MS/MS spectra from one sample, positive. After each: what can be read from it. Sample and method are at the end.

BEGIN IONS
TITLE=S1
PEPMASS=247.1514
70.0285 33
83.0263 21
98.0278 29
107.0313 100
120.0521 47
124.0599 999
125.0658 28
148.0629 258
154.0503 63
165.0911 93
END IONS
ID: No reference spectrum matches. No formula scored well. RT 7.4 min.

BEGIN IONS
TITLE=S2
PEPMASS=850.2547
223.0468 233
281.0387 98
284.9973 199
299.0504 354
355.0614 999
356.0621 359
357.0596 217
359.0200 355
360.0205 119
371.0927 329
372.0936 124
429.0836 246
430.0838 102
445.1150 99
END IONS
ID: Tentative composition C42H44NO18+. Another ion of the same compound would help confirm this. RT 7.6 min.

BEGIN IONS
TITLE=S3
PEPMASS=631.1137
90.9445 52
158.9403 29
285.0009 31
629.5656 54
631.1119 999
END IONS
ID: Likely inorganic or metal-containing ion. RT 8.2 min.

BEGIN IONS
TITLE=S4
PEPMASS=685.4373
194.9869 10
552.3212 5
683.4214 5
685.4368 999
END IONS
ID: Composition C42H63NaO4P+; not identified further. Another ion of the same compound would help confirm this. RT 8.3 min.

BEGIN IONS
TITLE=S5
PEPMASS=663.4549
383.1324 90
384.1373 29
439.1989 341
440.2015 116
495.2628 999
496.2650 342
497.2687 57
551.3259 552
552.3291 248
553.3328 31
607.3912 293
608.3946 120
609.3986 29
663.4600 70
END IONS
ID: Composition C42H64O4P+; not identified further. This scan alone may not settle the call. RT 8.4 min.

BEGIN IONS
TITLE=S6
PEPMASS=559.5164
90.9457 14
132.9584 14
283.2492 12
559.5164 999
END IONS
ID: Likely inorganic or metal-containing ion. This scan alone may not settle the call. RT 8.6 min.

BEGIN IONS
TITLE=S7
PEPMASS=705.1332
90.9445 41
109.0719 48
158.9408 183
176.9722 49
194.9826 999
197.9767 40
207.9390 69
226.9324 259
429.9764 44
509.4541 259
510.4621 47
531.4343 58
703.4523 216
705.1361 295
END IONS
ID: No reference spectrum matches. No formula scored well. RT 8.9 min.

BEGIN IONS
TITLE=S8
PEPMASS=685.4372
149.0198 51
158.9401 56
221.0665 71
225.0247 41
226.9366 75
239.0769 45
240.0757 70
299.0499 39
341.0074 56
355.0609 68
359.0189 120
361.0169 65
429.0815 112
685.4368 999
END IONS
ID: Tentative composition C42H63NaO4P+. Another ion of the same compound would help confirm this. RT 9.0 min.

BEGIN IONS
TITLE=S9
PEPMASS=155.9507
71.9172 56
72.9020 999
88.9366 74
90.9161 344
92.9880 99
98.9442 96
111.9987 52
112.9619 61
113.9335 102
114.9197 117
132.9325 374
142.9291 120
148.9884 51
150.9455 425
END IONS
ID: Likely inorganic or metal-containing ion. RT 9.5 min.

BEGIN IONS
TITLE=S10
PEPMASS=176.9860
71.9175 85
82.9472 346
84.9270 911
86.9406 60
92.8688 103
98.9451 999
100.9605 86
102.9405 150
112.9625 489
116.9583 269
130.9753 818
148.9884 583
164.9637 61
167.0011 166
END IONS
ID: Likely inorganic or metal-containing ion. RT 9.5 min.

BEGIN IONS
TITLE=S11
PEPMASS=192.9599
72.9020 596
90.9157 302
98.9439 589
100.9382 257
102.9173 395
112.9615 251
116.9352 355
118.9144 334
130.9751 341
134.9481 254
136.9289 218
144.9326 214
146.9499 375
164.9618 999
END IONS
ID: Likely inorganic or metal-containing ion. RT 9.5 min.

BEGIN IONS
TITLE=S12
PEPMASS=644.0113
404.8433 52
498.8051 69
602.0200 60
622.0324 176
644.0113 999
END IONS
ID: Likely inorganic or metal-containing ion. This scan alone may not settle the call. RT 9.6 min.

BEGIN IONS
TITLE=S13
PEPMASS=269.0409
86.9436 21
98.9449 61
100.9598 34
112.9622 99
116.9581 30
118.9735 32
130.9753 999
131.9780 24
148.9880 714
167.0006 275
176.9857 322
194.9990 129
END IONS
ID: Likely inorganic or metal-containing ion. RT 9.6 min.

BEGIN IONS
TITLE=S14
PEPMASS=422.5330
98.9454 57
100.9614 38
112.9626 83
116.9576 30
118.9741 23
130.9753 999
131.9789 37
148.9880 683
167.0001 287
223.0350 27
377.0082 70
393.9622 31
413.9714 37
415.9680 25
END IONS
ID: Likely inorganic or metal-containing ion. RT 9.6 min.

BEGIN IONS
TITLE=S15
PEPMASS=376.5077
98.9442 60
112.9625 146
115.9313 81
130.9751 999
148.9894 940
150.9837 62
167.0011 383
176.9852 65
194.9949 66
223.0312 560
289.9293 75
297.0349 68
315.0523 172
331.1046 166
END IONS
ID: Likely inorganic or metal-containing ion. This scan alone may not settle the call. RT 9.6 min.

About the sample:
MS platform: impact HD
Study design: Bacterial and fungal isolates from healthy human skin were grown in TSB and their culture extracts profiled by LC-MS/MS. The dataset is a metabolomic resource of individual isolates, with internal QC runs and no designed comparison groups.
Run type: pooled QC
Project: Human Skin Microbiome Isolates
Tags: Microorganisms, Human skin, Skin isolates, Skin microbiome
